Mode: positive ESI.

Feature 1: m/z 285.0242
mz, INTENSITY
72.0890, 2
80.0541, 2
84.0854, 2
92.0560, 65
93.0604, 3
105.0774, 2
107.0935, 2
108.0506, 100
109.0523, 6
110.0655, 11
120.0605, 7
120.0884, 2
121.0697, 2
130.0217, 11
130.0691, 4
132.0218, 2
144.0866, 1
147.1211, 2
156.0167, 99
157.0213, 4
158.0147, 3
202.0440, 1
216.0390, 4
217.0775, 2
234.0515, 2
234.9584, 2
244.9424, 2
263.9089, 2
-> Best ion formula, uncertain: C10H10ClN4O2S+. This scan alone may not settle the call. Some main peaks are unassigned, so the spectrum may be mixed. Observed at 3.4 min.

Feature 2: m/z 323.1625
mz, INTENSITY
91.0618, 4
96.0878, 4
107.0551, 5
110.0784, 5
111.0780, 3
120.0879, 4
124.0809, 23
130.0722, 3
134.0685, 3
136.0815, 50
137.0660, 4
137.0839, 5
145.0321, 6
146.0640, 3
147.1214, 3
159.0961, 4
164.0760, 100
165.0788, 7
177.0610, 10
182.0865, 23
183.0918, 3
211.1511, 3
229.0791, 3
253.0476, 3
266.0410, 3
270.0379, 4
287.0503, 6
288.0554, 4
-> Best ion formula, uncertain: C16H23N2O5+. Some main peaks are unassigned, so the spectrum may be mixed. Observed at 3.5 min.

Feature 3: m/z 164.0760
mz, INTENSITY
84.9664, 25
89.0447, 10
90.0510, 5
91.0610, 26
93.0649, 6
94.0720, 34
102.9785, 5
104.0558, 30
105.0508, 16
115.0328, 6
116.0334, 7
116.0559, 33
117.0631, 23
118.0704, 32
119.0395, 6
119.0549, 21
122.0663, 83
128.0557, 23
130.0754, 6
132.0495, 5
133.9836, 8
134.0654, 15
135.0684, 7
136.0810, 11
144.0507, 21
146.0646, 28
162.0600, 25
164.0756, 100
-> Best ion formula, uncertain: C6H14NO2S+. This scan alone may not settle the call. Some main peaks are unassigned, so the spectrum may be mixed. Observed at 3.3 min.

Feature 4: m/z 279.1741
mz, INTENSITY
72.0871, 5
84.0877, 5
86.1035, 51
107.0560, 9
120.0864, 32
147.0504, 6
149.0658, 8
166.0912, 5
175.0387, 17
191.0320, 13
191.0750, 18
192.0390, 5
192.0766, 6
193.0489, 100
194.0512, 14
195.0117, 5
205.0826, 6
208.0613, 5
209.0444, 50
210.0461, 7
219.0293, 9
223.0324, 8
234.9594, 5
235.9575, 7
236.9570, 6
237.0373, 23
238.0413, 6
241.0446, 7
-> Best ion formula, uncertain: C15H23N2O3+. This scan alone may not settle the call. Some main peaks are unassigned, so the spectrum may be mixed. Observed at 3.3 min.

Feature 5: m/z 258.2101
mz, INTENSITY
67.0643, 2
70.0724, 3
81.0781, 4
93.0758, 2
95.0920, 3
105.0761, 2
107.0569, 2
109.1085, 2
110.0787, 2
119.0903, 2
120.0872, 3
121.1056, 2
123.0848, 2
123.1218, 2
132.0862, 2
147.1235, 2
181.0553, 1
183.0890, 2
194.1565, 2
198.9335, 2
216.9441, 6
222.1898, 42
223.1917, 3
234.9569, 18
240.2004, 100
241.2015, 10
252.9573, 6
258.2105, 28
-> Best ion formula, uncertain: C14H28NO3+. This scan alone may not settle the call. Observed at 3.3 min.

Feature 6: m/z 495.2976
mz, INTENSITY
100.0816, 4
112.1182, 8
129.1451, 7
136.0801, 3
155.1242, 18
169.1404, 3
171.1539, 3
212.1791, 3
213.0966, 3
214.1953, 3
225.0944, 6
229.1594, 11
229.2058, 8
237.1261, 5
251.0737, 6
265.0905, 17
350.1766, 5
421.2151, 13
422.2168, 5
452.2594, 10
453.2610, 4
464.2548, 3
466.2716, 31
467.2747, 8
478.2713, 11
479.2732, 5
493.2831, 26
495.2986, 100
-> Ion C28H39N4O4+, likely [M+H]+ of C28H38N4O4; structure open. This scan alone may not settle the call. Estimated probability 0.85. Observed at 3.4 min.
Possible structures for C28H38N4O4 [M+H]+ (probability): O=C1CC2NCCCNCCCCN(CCCN1)C(=O)CCc1ccc(O)c(c1)Oc1ccc2cc1 (in silico): 0.11; O=C1CC2NCCCNCCCCN(CCCN1)C(=O)C(Cc1ccc(O)cc1)c1cc2ccc1O (in silico): 0.03; other: 0.86

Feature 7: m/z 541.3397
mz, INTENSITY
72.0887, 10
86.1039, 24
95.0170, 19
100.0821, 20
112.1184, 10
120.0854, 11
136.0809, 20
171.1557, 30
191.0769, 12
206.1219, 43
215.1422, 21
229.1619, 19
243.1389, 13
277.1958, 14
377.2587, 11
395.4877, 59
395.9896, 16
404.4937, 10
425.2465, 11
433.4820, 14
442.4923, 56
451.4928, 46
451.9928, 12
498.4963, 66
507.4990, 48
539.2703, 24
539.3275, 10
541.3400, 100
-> Best ion formula, uncertain: C30H45N4O5+. This scan alone may not settle the call. Some main peaks are unassigned, so the spectrum may be mixed. Observed at 3.6 min.

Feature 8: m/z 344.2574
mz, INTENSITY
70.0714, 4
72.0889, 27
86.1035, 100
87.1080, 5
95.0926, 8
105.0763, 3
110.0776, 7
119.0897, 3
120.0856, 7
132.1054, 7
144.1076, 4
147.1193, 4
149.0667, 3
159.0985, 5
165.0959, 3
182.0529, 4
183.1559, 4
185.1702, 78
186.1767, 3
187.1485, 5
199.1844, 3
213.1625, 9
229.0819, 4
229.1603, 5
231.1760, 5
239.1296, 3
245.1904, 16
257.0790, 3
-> Ion C17H34N3O4+, likely [M+H]+ of C17H33N3O4; structure open. Some main peaks are unassigned, so the spectrum may be mixed. Observed at 3.5 min.

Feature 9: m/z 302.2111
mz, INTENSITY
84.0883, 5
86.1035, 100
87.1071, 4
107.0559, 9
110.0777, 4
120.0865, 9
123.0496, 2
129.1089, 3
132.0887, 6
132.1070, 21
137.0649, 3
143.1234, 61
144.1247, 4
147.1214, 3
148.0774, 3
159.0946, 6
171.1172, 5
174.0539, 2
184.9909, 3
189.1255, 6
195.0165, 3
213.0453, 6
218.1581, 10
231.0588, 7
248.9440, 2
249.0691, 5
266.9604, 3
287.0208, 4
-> Best ion formula, uncertain: C14H28N3O4+. Some main peaks are unassigned, so the spectrum may be mixed. Observed at 3.3 min.

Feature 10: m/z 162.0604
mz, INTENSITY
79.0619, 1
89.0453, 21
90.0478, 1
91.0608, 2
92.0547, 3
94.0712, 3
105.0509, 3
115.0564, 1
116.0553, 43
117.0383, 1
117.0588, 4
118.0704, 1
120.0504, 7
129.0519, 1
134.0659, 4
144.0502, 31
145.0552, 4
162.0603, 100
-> Best ion formula, uncertain: C6H12NO2S+. This scan alone may not settle the call. Observed at 3.4 min.

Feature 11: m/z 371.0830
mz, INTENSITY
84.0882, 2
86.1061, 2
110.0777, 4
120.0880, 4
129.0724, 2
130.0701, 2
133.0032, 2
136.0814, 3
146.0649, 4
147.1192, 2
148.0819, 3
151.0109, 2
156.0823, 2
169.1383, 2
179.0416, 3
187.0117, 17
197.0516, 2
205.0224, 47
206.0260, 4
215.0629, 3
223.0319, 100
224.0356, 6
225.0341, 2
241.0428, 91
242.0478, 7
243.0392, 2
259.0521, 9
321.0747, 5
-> Reads as metal adduct ion. This scan alone may not settle the call. Estimated probability 0.67. Observed at 3.3 min.

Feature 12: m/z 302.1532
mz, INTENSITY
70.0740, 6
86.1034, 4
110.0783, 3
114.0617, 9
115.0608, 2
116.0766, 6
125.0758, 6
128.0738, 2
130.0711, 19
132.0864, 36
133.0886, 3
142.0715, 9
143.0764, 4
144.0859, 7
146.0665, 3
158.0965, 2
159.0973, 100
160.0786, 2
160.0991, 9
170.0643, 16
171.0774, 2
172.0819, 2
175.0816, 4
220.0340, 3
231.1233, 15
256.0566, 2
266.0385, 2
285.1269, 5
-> Best ion formula, uncertain: C16H20N3O3+. This scan alone may not settle the call. Some main peaks are unassigned, so the spectrum may be mixed. Observed at 3.2 min.

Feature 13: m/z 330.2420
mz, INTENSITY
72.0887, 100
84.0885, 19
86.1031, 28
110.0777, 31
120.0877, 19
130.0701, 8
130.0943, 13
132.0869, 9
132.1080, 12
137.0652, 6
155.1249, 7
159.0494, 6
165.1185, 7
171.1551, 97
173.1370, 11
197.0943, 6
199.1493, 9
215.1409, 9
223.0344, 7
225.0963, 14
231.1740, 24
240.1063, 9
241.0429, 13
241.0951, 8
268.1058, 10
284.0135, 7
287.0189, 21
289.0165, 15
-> Best ion formula, uncertain: C16H32N3O4+. Some main peaks are unassigned, so the spectrum may be mixed. Observed at 3.3 min.

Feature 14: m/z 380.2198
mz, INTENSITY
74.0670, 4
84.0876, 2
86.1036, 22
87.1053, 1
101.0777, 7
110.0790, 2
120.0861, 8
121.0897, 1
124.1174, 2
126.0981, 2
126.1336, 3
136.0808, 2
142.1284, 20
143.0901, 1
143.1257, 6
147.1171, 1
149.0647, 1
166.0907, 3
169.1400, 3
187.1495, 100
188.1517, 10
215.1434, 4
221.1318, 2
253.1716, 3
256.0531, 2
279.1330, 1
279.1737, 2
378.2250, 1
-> Ion C19H30N3O5+, likely [M+H]+ of C19H29N3O5; structure open. Estimated probability 0.92. Observed at 3.5 min.
Possible structures for C19H29N3O5 [M+H]+ (probability): Thr-Leu-Phe, CC(C)CC(NC(=O)C(N)C(C)O)C(=O)NC(Cc1ccccc1)C(=O)O: 0.12; Thr-Ile-Phe, CCC(C)C(NC(=O)C(N)C(C)O)C(=O)NC(Cc1ccccc1)C(=O)O: 0.11; other: 0.77

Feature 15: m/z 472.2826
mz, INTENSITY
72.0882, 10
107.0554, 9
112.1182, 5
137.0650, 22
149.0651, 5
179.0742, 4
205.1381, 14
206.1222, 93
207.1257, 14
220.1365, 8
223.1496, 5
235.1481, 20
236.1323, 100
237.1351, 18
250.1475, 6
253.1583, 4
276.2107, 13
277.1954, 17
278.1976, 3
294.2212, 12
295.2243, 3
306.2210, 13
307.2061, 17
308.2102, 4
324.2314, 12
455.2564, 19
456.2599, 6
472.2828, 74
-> Best ion formula, uncertain: C26H38N3O5+. Estimated probability 0.64. Observed at 3.5 min.
Possible structures for C26H37N3O5 [M+H]+ (probability): COc1cc(CCC(=O)NCCCN(CCCCN)C(=O)CCc2ccc(O)cc2)ccc1O (in silico): 0.07; COc1cc(CCC(=O)NCCCCNCCCNC(=O)CCc2ccc(O)cc2)ccc1O (in silico): 0.03; other: 0.90

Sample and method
MS platform: impact
Study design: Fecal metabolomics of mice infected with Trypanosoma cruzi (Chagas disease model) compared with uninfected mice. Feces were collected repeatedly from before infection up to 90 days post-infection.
Method: LC-MS C18 positive ESI, maXis Impact
Run type: pooled QC
